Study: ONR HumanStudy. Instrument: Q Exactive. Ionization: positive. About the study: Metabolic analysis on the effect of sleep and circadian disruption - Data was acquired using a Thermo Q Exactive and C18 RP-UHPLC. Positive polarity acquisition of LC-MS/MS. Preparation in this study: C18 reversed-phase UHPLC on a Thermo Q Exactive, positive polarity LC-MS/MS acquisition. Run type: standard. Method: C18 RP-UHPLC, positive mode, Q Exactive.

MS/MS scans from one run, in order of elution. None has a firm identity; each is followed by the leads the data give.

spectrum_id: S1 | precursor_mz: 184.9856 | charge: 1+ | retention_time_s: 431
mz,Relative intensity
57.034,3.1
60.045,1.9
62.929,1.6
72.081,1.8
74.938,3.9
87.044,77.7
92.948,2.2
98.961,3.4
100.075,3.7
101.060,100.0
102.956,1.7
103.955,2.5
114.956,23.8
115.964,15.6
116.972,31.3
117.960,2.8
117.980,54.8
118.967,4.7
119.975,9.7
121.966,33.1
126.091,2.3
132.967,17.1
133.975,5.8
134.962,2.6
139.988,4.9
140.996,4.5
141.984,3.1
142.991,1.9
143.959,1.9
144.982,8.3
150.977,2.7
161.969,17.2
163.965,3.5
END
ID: Likely inorganic or metal-containing ion.

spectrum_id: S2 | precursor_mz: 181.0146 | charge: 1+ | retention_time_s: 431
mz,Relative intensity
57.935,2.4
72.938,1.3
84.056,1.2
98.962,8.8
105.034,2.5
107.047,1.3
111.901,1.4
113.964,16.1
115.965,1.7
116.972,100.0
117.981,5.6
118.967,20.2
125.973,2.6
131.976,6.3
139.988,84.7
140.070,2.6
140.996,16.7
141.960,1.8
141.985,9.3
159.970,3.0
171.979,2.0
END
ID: Likely inorganic or metal-containing ion.

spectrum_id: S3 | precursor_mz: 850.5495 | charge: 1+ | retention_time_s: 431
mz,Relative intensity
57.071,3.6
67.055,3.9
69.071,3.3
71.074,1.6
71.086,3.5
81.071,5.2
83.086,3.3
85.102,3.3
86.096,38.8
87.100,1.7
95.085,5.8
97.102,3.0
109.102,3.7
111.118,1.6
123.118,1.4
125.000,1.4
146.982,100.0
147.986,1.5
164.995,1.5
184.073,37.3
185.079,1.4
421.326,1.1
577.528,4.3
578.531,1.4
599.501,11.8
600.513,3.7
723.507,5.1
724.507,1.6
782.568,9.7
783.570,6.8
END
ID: No confident formula. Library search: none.

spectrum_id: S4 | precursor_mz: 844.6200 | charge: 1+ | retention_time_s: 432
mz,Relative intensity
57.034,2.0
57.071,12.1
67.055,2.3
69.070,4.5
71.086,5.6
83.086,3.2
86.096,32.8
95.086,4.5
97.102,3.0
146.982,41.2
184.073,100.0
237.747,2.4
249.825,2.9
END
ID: Ion formula probably C48H88NNaO7P+. Another ion of the same compound would help confirm this.

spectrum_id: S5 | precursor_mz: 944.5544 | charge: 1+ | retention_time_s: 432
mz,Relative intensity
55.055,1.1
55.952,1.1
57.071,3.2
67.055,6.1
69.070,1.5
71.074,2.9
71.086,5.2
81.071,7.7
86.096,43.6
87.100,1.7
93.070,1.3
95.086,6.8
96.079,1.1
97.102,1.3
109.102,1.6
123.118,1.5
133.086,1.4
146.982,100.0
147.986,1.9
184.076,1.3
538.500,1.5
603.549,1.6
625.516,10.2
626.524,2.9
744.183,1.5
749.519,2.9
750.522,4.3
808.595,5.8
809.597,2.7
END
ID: No confident formula. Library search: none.

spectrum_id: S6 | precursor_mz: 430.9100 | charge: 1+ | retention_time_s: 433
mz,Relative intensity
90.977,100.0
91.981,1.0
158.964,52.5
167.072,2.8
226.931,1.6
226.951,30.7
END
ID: Likely inorganic or metal-containing ion.

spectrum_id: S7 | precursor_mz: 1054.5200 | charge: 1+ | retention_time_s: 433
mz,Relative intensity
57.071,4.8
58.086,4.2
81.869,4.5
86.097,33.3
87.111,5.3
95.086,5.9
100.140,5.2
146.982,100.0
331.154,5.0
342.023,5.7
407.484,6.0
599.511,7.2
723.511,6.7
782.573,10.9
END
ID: No confident formula. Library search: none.

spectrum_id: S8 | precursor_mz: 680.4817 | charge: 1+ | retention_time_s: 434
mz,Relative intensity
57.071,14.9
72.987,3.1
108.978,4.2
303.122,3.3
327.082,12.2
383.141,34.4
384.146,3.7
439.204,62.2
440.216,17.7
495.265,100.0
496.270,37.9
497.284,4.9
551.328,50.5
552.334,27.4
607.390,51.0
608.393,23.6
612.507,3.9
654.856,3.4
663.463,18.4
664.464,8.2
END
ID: Peaks explained: 607.390 C38H56O4P+, 551.328 C34H48O4P+, 495.265 C30H40O4P+, 439.204 C26H32O4P+. [M+NH4]+ of C42H63O4P, probably Tris(2,4-di-tert-butylphenyl)phosphate, CC(C)(C)c1ccc(OP(=O)(Oc2ccc(C(C)(C)C)cc2C(C)(C)C)Oc2ccc(C(C)(C)C)cc2C(C)(C)C)c(C(C)(C)C)c1. Class: Organic phosphoric acids and derivatives.
Possible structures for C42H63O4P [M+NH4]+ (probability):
  Tris(2,4-di-tert-butylphenyl)phosphate, CC(C)(C)c1ccc(OP(=O)(Oc2ccc(C(C)(C)C)cc2C(C)(C)C)Oc2ccc(C(C)(C)C)cc2C(C)(C)C)c(C(C)(C)C)c1: 0.84
  none of these: 0.16

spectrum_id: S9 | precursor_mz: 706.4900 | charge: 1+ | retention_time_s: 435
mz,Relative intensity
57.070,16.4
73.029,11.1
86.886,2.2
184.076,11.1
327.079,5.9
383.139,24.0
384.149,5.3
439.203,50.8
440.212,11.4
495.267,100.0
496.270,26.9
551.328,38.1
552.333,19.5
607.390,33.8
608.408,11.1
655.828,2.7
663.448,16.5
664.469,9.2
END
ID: No confident formula. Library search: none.

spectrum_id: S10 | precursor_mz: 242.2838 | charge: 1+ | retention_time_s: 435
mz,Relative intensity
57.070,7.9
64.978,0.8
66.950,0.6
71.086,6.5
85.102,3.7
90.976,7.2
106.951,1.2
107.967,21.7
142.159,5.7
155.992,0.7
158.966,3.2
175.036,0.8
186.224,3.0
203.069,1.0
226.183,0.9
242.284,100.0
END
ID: Main product ions: 142.159 C9H20N+, 85.102 C6H13+, 71.086 C5H11+, 57.070 C4H9+. The ion is C16H36N+.

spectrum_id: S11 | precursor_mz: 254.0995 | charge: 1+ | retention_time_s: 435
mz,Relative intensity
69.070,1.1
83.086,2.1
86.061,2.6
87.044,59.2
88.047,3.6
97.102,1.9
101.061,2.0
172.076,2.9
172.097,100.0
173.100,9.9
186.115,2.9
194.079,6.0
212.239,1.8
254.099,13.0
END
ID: Fragment formulas: 194.079 C8H13NNaO3+, 172.097 C8H14NO3+, 87.044 C4H7O2+. Tentatively 2-[acetyl(2-acetyloxyethyl)amino]ethyl acetate, CC(=O)OCCN(CCOC(C)=O)C(C)=O (C10H17NO5, [M+Na]+). Class: Carboxylic acids and derivatives.
Possible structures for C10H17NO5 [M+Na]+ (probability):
  2-[acetyl(2-acetyloxyethyl)amino]ethyl acetate, CC(=O)OCCN(CCOC(C)=O)C(C)=O: 0.65
  none of these: 0.35

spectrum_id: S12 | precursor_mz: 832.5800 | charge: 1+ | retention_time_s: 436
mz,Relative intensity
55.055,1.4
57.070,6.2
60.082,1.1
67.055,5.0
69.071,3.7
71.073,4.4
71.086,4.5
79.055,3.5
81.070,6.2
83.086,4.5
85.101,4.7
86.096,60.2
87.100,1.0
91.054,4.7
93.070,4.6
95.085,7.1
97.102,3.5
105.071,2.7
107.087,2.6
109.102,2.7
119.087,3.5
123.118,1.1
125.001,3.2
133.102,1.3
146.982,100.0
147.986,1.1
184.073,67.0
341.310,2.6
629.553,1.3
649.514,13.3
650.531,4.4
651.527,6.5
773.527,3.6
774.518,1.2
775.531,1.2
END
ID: Assigned ions: 146.982 C2H5NaO4P+, 95.085 C7H11+, 86.096 C5H12N+. Likely formula C46H84NO8P ([M+Na]+, ion C46H84NNaO8P+). Class: Glycerophospholipids.

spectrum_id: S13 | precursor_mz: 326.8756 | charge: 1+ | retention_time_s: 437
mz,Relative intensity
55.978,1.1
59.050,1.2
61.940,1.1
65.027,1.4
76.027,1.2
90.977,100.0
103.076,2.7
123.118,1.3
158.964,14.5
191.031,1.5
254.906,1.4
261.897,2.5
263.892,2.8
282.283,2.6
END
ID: Probably not a sample metabolite as such: salt cluster ion, C2H6O6Cl2Na4K+.

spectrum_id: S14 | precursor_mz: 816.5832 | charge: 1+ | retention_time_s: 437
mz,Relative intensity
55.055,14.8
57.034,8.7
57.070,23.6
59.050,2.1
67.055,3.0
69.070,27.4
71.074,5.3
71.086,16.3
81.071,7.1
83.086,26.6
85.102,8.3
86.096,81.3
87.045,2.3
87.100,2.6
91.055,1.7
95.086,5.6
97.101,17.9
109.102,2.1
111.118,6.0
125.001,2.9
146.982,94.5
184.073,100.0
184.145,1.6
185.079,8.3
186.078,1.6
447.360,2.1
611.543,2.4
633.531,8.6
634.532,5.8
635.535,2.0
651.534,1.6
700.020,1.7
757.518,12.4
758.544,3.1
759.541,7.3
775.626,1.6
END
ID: Ion formula probably C48H83NO7P+. Another ion of the same compound would help confirm this.

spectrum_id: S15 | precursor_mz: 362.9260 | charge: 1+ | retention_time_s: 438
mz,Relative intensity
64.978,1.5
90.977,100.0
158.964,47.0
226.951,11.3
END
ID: Probably not a sample metabolite as such: salt cluster ion, C5H5O10Na6+.
